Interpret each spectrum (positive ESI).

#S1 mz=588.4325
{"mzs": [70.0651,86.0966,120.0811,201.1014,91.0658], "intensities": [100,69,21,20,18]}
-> Small ions: 120.0811 C8H10N+, 86.0966 C5H12N+, 70.0651 C4H8N+. Often a marker: 120.0811 (phenylalanine immonium), 86.0966 (leucine or isoleucine immonium), 70.0651 (proline immonium); isomers are possible. Retention time: 107 s. Energy setting: 50.

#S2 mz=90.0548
{"mzs": [44.0494,51.9506], "intensities": [100,4], "annotation": ["C2H6N+ (CH2O2 lost)",""]}
-> C3H8NO2+; most likely C3H7NO2 as [M+H]+. No structure assigned. This scan alone may not settle the call. Estimated probability 0.78. Retention time: 107 s. Energy setting: 50.
Ranked candidates for C3H7NO2 [M+H]+: Alanine, CC(N)C(=O)O (31%); something else (69%)

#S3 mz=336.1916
{"mzs": [120.0807,72.0806,219.1493,103.0544,128.9075,311.0774], "intensities": [100,42,14,5,3,3], "annotation": ["C8H10N+","C4H10N+","C13H19N2O+","C8H7+","",""]}
-> C17H26N3O4+; most likely C17H25N3O4 as [M+H]+. No structure assigned. Estimated probability 1.00. Retention time: 108 s. Energy setting: 50.
Ranked candidates for C17H25N3O4 [M+H]+: Phe-Val-Ala, CC(NC(=O)C(NC(=O)C(N)Cc1ccccc1)C(C)C)C(=O)O (30%); Val-Phe-Ala, CC(NC(=O)C(Cc1ccccc1)NC(=O)C(N)C(C)C)C(=O)O (9%); Val-Ala-Phe, CC(NC(=O)C(N)C(C)C)C(=O)NC(Cc1ccccc1)C(=O)O (4%); something else (57%)

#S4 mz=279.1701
{"mzs": [120.0807,86.0964,103.0542,93.0698,166.0863], "intensities": [100,40,7,3,2], "annotation": ["C8H10N+","C5H12N+","C8H7+","",""]}
-> [M+H]+ of C15H22N2O3; a weak lead is H-Phe-Leu-OH, CC(C)CC(NC(=O)C(N)Cc1ccccc1)C(=O)O or something close to it. Likely class: Carboxylic acids and derivatives. Estimated probability 0.55. Retention time: 108 s. Energy setting: 50.

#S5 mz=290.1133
{"mzs": [70.0650,193.1050,71.0684,130.0649,147.1002,159.0635,158.0602,146.0963,244.1522,192.1017], "intensities": [100,39,35,34,33,27,27,24,23,21], "annotation": ["C4H8N+","","","C9H8N+","","","C10H8NO+","C10H12N+","","C11H14NO2+ (C3H2N2O2 lost)"]}
-> [M+H]+ of C14H15N3O4; a weak lead is O=C1NC(CO)C(=O)N2C1CC1(O)c3ccccc3NC21 or something close to it. Estimated probability 0.51. The spectrum may be mixed. Retention time: 109 s. Energy setting: 50.
Ranked candidates for C14H15N3O4 [M+H]+: O=C1NC(CO)C(=O)N2C1CC1(O)c3ccccc3NC21 (42%); something else (58%)

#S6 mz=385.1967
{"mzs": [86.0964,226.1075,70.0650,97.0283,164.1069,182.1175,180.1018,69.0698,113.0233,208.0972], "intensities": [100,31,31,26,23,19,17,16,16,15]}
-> Losses from the precursor: C8H13NO5 to 182.1175. Ranked ion formulas (unconfirmed): C18H29N2O7+ 0.81. If right, neutral C18H28N2O7, [M+H]+. If C18H29N2O7+: peaks explained: 226.1075 C11H16NO4+, 208.0972 C11H14NO3+, 182.1175 C10H16NO2+, 180.1018 C10H14NO2+, 164.1069 C10H14NO+, 113.0233 C5H5O3+, 97.0283 C5H5O2+, 86.0964 C5H12N+, 70.0650 C4H8N+, 69.0698 C5H9+. Retention time: 109 s. Energy setting: 50.

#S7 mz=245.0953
{"mzs": [86.0963,69.0698,125.0705,181.0968,132.1017], "intensities": [100,6,4,4,2], "annotation": ["C5H12N+","C5H9+","C6H9N2O+","C9H13N2O2+ (CH4OS lost)",""]}
-> C10H17N2O3S+; most likely C10H16N2O3S as [M+H]+. No structure assigned. Likely class: Carboxylic acids and derivatives. Estimated probability 0.76. The spectrum may be mixed. Retention time: 110 s. Energy setting: 50.
Ranked candidates for C10H16N2O3S [M+H]+: Cyclo(L-Pro-OMet), C[S+]([O-])CCC1NC(=O)C2CCCN2C1=O (15%); something else (85%)

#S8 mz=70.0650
{"mzs": [70.0651,41.0385,43.0541,68.0495], "intensities": [100,1,1,1], "annotation": ["C4H8N+ (precursor)","C3H5+ (CH3N lost)","C3H7+ (HCN lost)",""]}
-> Composition C4H8N+; not identified further. Estimated probability 0.99. Retention time: 110 s. Energy setting: 50.

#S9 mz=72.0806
{"mzs": [55.0542,72.0807,57.0572,53.0385], "intensities": [100,88,17,2], "annotation": ["C4H7+ (NH3 lost)","C4H10N+ (precursor)","",""]}
-> Composition C4H10N+; not identified further. May be an in-source fragment. Estimated probability 1.00. Retention time: 110 s. Energy setting: 50.

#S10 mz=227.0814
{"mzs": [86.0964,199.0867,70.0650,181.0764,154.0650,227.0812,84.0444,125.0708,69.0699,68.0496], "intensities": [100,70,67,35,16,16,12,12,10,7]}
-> C13H11N2O2+; most likely C13H10N2O2 as [M+H]+. No structure assigned. The spectrum may be mixed. Retention time: 111 s. Energy setting: 50.

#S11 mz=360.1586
{"mzs": [70.0650,72.0806,84.0442,86.0964,104.0527,56.0494,183.1126,133.0318,150.0581,61.0105], "intensities": [100,47,30,27,24,23,18,18,14,12], "annotation": ["C4H8N+","C4H10N+","C4H6NO+","C5H12N+","C4H10NS+","C3H6N+","C9H15N2O2+","C5H9O2S+","C5H12NO2S+","C2H5S+"]}
-> C15H26N3O5S+; most likely C15H25N3O5S as [M+H]+. No structure assigned. Estimated probability 0.71. Retention time: 111 s. Energy setting: 50.

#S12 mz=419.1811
{"mzs": [120.0806,198.0911,86.0964,170.0966,196.0764,103.0542,214.0862,113.0233,97.0284,216.1037], "intensities": [100,100,67,49,40,29,25,18,16,14], "annotation": ["C8H10N+","C13H12NO+","C5H12N+","C12H12N+","C13H10NO+","C8H7+","C13H12NO2+","C5H5O3+","C5H5O2+",""]}
-> Tentative composition C21H27N2O7+. This spectrum alone may not be enough to confirm it. Estimated probability 0.70. Retention time: 112 s. Energy setting: 50.

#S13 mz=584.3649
{"mzs": [86.0963,70.0650,245.1867,132.1017,75.0587,106.8811], "intensities": [100,19,15,10,5,5], "annotation": ["C5H12N+","C4H8N+","C12H25N2O3+","C6H14NO2+","",""]}
-> Tentative composition C28H50N5O8+. Estimated probability 0.59. Retention time: 112 s. Energy setting: 50.

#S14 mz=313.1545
{"mzs": [120.0807,70.0650,103.0541,297.0049], "intensities": [100,10,5,2], "annotation": ["C8H10N+","C4H8N+","C8H7+",""]}
-> [M+H]+ of C18H20N2O3; probably Phe-Phe, NC(Cc1ccccc1)C(=O)NC(Cc1ccccc1)C(=O)O or a near isomer. Likely class: Carboxylic acids and derivatives. Estimated probability 0.81. Retention time: 113 s. Energy setting: 50.
Ranked candidates for C18H20N2O3 [M+H]+: Phe-Phe, NC(Cc1ccccc1)C(=O)NC(Cc1ccccc1)C(=O)O (81%); something else (19%)

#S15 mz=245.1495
{"mzs": [86.0964,181.0973,125.0709,69.0698,70.0650,132.1018], "intensities": [100,9,8,7,2,2], "annotation": ["C5H12N+","C9H13N2O2+ (C2H8O2 lost)","C6H9N2O+","C5H9+","",""]}
-> C11H21N2O4+; most likely C11H20N2O4 as [M+H]+. No structure assigned. Likely class: Carboxylic acids and derivatives. Estimated probability 0.89. The spectrum may be mixed. Retention time: 113 s. Energy setting: 50.

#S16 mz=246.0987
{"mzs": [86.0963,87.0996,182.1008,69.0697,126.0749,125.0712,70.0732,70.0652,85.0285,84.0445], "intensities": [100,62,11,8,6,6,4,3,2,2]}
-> C10H17N2O3S+; most likely C10H16N2O3S as [M+H]+. No structure assigned. Likely class: Carboxylic acids and derivatives. What was isolated is the M+1 isotope of that ion. Estimated probability 0.70. The spectrum may be mixed. Retention time: 113 s. Energy setting: 50.

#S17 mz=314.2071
{"mzs": [70.0651,169.1336,72.0807,120.0806,86.0965,121.0842,197.1287], "intensities": [100,18,12,4,3,2,2], "annotation": ["C4H8N+","C9H17N2O+","C4H10N+","C8H10N+","","",""]}
-> [M+H]+ of C15H27N3O4; a weak lead is Pro-Val-Val, CC(C)C(NC(=O)C(NC(=O)C1CCCN1)C(C)C)C(=O)O or something close to it. Estimated probability 0.67. Retention time: 114 s. Energy setting: 50.
Ranked candidates for C15H27N3O4 [M+H]+: Pro-Val-Val, CC(C)C(NC(=O)C(NC(=O)C1CCCN1)C(C)C)C(=O)O (67%); something else (33%)

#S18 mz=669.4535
{"mzs": [86.0966,183.1497,322.1271,142.0430,229.1547,131.0294], "intensities": [100,82,46,43,42,41], "annotation": ["C5H12N+","C10H19N2O+","C14H18N4O5+•","","C11H21N2O3+",""]}
-> Tentative composition C33H61N6O8+. This scan alone may not settle the call. Estimated probability 0.71. Retention time: 115 s. Energy setting: 50.

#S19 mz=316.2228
{"mzs": [72.0807,171.1492,55.0542,86.0963,217.1551], "intensities": [100,16,7,6,2], "annotation": ["C4H10N+","C9H19N2O+","C4H7+","C5H12N+",""]}
-> [M+H]+ of C15H29N3O4; probably CC(C)C(N)C(=O)NC(C(=O)NC(C(=O)O)C(C)C)C(C)C or a near isomer. Likely class: Polypeptides. Estimated probability 0.77. Retention time: 115 s. Energy setting: 50.
Ranked candidates for C15H29N3O4 [M+H]+: CC(C)C(N)C(=O)NC(C(=O)NC(C(=O)O)C(C)C)C(C)C (77%); something else (23%)

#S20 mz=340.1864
{"mzs": [70.0650,84.0444,86.0963,181.0970,132.1019,209.0927], "intensities": [100,26,24,22,5,5], "annotation": ["C4H8N+","C4H6NO+","C5H12N+","C9H13N2O2+","C6H14NO2+","C10H13N2O3+"]}
-> [M+H]+ of C16H25N3O5; a weak lead is CCC(C)C(NC(=O)C1CCC(=O)N1)C(=O)N1CCCC1C(=O)O or something close to it. Estimated probability 0.51. Retention time: 115 s. Energy setting: 50.
Ranked candidates for C16H25N3O5 [M+H]+: CCC(C)C(NC(=O)C1CCC(=O)N1)C(=O)N1CCCC1C(=O)O (6%); CC(C)CC(NC(=O)C1CCCN1C(=O)C1CCC(=O)N1)C(=O)O (in silico) (3%); CCC(C)C(NC(=O)C1CCCN1C(=O)C1CCC(=O)N1)C(=O)O (in silico) (3%); something else (88%)

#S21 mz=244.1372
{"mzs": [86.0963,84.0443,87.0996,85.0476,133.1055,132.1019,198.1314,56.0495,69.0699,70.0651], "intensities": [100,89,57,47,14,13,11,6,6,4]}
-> Tentative composition C11H19N2O4+. What was isolated is the M+1 isotope of that ion. Estimated probability 0.87. Retention time: 115 s. Energy setting: 50.

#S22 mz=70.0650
{"mzs": [70.0650,43.0541,41.0385,68.0493], "intensities": [100,1,1,1], "annotation": ["C4H8N+ (precursor)","C3H7+ (HCN lost)","C3H5+ (CH3N lost)",""]}
-> Composition C4H8N+; not identified further. May be an in-source fragment. Estimated probability 0.99. Retention time: 115 s. Energy setting: 50.

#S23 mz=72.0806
{"mzs": [55.0542,72.0807,57.0572], "intensities": [100,90,16], "annotation": ["C4H7+ (NH3 lost)","C4H10N+ (precursor)",""]}
-> Composition C4H10N+; not identified further. Estimated probability 1.00. Retention time: 115 s. Energy setting: 50.

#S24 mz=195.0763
{"mzs": [125.0709,70.0650,98.0600,195.0766,153.0657,177.1020,149.1081,84.0442,187.8394], "intensities": [100,80,28,11,6,5,3,2,2], "annotation": ["C6H9N2O+ (C3H2O2 lost)","C4H8N+","C5H8NO+ (C4H3NO2 lost)","C9H11N2O3+ (precursor)","C7H9N2O2+ (C2H2O lost)","","","",""]}
-> [M+H-H2O]+ of C9H12N2O4; a weak lead is O=C(O)CC1NC(=O)C2CCCN2C1=O or something close to it. Estimated probability 0.60. The spectrum may be mixed. Retention time: 116 s. Energy setting: 50.
Ranked candidates for C9H12N2O4 [M+H-H2O]+: O=C(O)CC1NC(=O)C2CCCN2C1=O (60%); something else (40%)

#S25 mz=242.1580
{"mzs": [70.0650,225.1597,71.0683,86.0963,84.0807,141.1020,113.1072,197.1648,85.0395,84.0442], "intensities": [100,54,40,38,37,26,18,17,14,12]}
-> Tentative composition C12H21N2O3+. What was isolated is the M+1 isotope of that ion. Estimated probability 0.88. The spectrum may be mixed. Retention time: 116 s. Energy setting: 50.

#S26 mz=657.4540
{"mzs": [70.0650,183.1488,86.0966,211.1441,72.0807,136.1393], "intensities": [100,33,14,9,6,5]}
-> Small ions: 86.0966 C5H12N+, 72.0807 C4H10N+, 70.0650 C4H8N+. Often a marker: 70.0650 (proline immonium); isomers are possible. Retention time: 116 s. Energy setting: 50.

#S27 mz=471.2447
{"mzs": [70.0650,72.0808,86.0964,84.0442,127.0871,102.0551,155.0816,183.1494,211.1439,113.1073], "intensities": [100,81,81,42,23,22,18,16,14,12], "annotation": ["C4H8N+","C4H10N+","C5H12N+","C4H6NO+","C6H11N2O+","C4H8NO2+","C7H11N2O2+","C10H19N2O+","C11H19N2O2+","C6H13N2+"]}
-> C21H35N4O8+; most likely C21H34N4O8 as [M+H]+. No structure assigned. Estimated probability 0.87. Retention time: 117 s. Energy setting: 50.
Ranked candidates for C21H34N4O8 [M+H]+: CCC(C)C(NC(=O)C1CCC(=O)N1)C(=O)NC(C(=O)NC(CCC(=O)O)C(=O)O)C(C)C (in silico) (15%); CC(C)CC(NC(=O)C1CCC(=O)N1)C(=O)NC(C(=O)NC(CCC(=O)O)C(=O)O)C(C)C (in silico) (3%); something else (82%)

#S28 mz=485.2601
{"mzs": [86.0964,84.0443,197.1281,132.1022,243.1342,129.0659,141.0662,53.9965], "intensities": [100,79,55,33,22,10,8,8], "annotation": ["C5H12N+","C4H6NO+","C10H17N2O2+","C6H14NO2+","C11H19N2O4+","C5H9N2O2+","C6H9N2O2+","C2NO+"]}
-> Tentative composition C22H37N4O8+. Estimated probability 0.90. Retention time: 118 s. Energy setting: 50.
Ranked candidates for C11H18N2O4 [2M+H]+: Pyroglutamylleucine, CC(C)CC(NC(=O)C1CCC(=O)N1)C(=O)O (30%); CC(C)CC1NC(=O)C(CCC(=O)O)NC1=O (9%); PyroglutamylIsoleucine, CCC(C)C(NC(=O)C1CCC(=O)N1)C(=O)O (5%); something else (56%)

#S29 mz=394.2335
{"mzs": [136.0755,72.0807,86.0963,119.0493,235.1449,91.0541,185.1649,55.0543,70.0651,120.0805], "intensities": [100,68,36,15,15,12,7,6,4,3], "annotation": ["C8H10NO+","C4H10N+","C5H12N+","C8H7O+","","C7H7+","C10H21N2O+","C4H7+","",""]}
-> [M+H]+ of C20H31N3O5; a weak lead is Tyr-Val-Leu, CC(C)CC(NC(=O)C(NC(=O)C(N)Cc1ccc(O)cc1)C(C)C)C(=O)O or something close to it. Estimated probability 0.52. Retention time: 118 s. Energy setting: 50.
Ranked candidates for C20H31N3O5 [M+H]+: Tyr-Val-Leu, CC(C)CC(NC(=O)C(NC(=O)C(N)Cc1ccc(O)cc1)C(C)C)C(=O)O (25%); Tyr-Val-Ile, CCC(C)C(NC(=O)C(NC(=O)C(N)Cc1ccc(O)cc1)C(C)C)C(=O)O (7%); something else (68%)

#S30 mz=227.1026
{"mzs": [86.0963,70.0650,84.0443,69.0698,181.0970], "intensities": [100,38,11,10,5], "annotation": ["C5H12N+","C4H8N+","C4H6NO+","C5H9+","C9H13N2O2+ (CH2O2 lost)"]}
-> C10H15N2O4+; most likely C10H14N2O4 as [M+H]+. No structure assigned. Likely class: Carboxylic acids and derivatives. Estimated probability 0.78. The spectrum may be mixed. Retention time: 119 s. Energy setting: 50.
Ranked candidates for C10H14N2O4 [M+H]+: Cyclo(Pro-Glu), O=C(O)CCC1NC(=O)C2CCCN2C1=O (24%); Pelopurin B, O=C1N2CCCC2(O)C(=O)N2CCCC12O (3%); something else (73%)

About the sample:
Source: Escherichia coli
Instrument: Thermo Orbitrap Exploris 240
Dose: 4x MIC
Time: 0 h
Material: culture supernatant
Strain: clinical isolate
Study: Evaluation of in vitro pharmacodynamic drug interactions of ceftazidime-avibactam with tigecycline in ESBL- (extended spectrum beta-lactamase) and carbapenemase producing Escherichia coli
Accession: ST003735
